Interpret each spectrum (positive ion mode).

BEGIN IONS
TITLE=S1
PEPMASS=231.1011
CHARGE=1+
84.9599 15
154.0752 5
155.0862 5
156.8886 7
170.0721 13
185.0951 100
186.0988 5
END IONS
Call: Precursor loses CH2O2 to 185.0951. Ion formula probably C14H15O3+. This spectrum alone may not be enough to confirm it. RT 32.8 min.

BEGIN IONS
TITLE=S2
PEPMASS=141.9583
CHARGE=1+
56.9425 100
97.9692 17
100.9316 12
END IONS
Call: Reads as inorganic or metal-containing ion. RT 33.1 min.

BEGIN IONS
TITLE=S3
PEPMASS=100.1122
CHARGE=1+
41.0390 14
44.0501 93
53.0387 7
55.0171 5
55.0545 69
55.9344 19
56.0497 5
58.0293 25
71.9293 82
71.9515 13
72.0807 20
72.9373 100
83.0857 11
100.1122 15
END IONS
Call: Precursor loses C2H4 to 72.0807, C2H7N to 55.0545, C4H8 to 44.0501, C3H9N to 41.0390. Ion C6H14N+, likely [M+H]+ of C6H13N; structure open. RT 33.2 min.

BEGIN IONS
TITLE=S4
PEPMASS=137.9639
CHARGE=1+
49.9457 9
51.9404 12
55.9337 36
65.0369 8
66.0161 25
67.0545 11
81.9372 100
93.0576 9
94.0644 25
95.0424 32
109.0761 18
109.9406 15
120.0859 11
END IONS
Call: Formula: undetermined. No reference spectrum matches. RT 33.2 min.

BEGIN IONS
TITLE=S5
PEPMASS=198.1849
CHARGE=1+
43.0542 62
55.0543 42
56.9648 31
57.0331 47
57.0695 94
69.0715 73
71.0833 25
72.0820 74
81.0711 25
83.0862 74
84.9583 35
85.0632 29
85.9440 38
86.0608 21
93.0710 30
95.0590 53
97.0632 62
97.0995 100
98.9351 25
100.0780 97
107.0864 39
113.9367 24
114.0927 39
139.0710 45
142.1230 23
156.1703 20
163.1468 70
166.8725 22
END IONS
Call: Precursor loses H2O + NH3 to 163.1468, C4H8 to 142.1230. Ion C12H24NO+, likely [M+H]+ of C12H23NO; structure open. Some main peaks are unassigned, so the spectrum may be mixed. RT 33.4 min.

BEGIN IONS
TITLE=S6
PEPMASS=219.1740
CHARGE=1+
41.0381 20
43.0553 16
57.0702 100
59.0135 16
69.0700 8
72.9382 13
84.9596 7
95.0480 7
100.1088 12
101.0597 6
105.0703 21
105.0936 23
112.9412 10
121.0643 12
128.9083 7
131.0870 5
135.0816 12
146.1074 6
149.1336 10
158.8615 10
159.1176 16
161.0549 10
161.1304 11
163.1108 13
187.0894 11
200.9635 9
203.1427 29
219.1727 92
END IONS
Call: Precursor loses C4H8 to 163.1108. Ion C15H23O+, likely [M+H]+ of C15H22O; structure open. RT 33.5 min.

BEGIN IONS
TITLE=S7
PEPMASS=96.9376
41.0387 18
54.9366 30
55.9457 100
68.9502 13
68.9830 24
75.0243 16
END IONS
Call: Reads as inorganic or metal-containing ion. RT 33.6 min.

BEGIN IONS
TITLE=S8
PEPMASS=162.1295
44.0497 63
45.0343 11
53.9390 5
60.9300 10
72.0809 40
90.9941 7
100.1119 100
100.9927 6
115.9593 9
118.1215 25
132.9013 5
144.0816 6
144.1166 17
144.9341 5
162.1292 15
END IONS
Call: Small ions: 100.1119 C6H14N+, 72.0809 C4H10N+, 44.0497 C2H6N+. Formula: undetermined. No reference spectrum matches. RT 33.8 min.

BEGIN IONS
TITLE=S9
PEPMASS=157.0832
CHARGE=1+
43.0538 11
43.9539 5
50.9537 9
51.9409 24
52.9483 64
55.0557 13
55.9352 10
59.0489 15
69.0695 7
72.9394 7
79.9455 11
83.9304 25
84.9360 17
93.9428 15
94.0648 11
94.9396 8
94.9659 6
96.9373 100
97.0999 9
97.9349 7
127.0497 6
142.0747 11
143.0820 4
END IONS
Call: Reads as inorganic or metal-containing ion. RT 33.9 min.

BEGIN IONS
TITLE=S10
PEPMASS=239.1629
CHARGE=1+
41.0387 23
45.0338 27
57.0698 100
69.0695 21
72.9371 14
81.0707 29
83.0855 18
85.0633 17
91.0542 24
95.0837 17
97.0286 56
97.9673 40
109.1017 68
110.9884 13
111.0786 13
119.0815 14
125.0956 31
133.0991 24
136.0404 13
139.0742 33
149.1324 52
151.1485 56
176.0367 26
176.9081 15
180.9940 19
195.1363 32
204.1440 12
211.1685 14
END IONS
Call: Precursor loses CO to 211.1685. Ion formula probably C14H23O3+. RT 33.9 min.

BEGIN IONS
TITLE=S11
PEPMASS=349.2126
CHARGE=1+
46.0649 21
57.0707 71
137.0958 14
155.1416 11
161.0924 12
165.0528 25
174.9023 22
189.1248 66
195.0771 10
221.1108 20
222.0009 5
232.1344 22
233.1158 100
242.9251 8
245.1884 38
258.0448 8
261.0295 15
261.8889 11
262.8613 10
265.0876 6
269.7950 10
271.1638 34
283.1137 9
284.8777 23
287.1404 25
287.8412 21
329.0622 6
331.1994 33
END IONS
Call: Small ions: 57.0707 C4H9+, 46.0649 C2H8N+. Formula: undetermined. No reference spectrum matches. RT 34.1 min.

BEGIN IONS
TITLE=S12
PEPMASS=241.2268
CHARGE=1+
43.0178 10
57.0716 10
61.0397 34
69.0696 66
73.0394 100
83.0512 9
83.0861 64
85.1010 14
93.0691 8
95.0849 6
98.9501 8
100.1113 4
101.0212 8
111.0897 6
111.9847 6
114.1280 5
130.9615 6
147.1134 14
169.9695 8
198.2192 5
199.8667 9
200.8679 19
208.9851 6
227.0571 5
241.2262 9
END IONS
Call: Ion formula probably C14H29N2O+. RT 34.1 min.

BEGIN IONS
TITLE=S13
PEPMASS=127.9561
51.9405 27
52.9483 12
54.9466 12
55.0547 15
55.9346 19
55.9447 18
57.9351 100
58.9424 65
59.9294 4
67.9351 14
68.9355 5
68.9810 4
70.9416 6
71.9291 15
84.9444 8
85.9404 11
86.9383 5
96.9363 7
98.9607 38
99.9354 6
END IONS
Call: Reads as inorganic or metal-containing ion. RT 34.2 min.

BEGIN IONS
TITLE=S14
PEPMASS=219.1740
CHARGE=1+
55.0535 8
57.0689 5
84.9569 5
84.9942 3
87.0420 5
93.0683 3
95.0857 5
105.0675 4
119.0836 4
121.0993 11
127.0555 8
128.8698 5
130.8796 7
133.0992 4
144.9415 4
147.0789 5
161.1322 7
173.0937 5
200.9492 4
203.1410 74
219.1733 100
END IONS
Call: Ion formula C15H23O+; adduct and structure open. RT 34.3 min.

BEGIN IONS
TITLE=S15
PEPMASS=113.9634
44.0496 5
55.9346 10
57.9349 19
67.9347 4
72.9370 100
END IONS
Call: Reads as inorganic or metal-containing ion. RT 34.3 min.

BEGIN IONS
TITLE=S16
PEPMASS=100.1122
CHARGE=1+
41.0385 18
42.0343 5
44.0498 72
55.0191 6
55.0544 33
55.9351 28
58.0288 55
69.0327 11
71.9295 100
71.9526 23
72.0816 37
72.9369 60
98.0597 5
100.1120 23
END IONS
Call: Precursor loses C2H4 to 72.0816, C2H7N to 55.0544, C4H8 to 44.0498, C3H9N to 41.0385. Assigned ions: 72.0816 C4H10N+, 55.0544 C4H7+, 44.0498 C2H6N+, 41.0385 C3H5+. Ion C6H14N+, likely [M+H]+ of C6H13N; structure open. Some main peaks are unassigned, so the spectrum may be mixed. RT 34.3 min.

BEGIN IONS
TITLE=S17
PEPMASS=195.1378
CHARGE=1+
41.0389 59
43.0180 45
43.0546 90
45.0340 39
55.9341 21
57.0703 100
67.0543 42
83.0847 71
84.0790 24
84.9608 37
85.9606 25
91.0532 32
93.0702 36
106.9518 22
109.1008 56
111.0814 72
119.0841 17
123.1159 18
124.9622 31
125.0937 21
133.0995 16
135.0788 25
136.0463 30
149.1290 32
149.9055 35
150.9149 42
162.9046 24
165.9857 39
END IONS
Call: Small ions: 109.1008 C8H13+, 83.0847 C6H11+, 67.0543 C5H7+, 57.0703 C4H9+, 45.0340 C2H5O+, 43.0546 C3H7+, 43.0180 C2H3O+, 41.0389 C3H5+. Formula: undetermined. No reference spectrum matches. RT 34.5 min.

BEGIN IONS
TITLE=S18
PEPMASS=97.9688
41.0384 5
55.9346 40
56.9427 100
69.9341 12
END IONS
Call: Reads as inorganic or metal-containing ion. RT 34.7 min.

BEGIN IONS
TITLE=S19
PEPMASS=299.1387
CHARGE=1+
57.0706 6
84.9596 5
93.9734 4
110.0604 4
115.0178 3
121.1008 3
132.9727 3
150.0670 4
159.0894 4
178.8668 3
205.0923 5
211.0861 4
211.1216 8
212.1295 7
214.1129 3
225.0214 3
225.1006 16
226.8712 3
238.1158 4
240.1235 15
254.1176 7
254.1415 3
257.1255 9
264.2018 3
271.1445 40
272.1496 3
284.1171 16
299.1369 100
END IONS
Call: Precursor loses CO to 271.1445, CH3NO to 254.1176. Ion C17H19N2O3+, likely [M+H]+ of C17H18N2O3; structure open. RT 34.8 min.

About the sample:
Sample origin: Homo sapiens
Mass spectrometer: 6545 Q-TOF LC/MS
Study: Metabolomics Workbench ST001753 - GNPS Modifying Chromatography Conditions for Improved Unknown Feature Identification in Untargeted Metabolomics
Keywords: GNPS
